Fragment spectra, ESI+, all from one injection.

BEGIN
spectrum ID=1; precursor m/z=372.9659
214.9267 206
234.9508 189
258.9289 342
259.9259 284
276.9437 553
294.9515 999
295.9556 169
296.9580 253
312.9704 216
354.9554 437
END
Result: Losses from the precursor: H2O to 354.9554. No confident formula. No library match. tR 1.4 min.

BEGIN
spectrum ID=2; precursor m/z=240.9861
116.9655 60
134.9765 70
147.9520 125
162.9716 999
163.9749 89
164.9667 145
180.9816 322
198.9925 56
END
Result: Reads as inorganic or metal-containing ion. tR 4.5 min.

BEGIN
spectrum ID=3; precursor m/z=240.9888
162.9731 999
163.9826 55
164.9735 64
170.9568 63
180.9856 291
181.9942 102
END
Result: Reads as inorganic or metal-containing ion. tR 4.0 min.

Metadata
Study organism: Fungi
MS platform: maXis
Study design: A collection of fungal isolates from varied environments profiled by LC-MS on a maXis instrument for the GNPS platform.
Method: maXis
Title: Fungi Collection
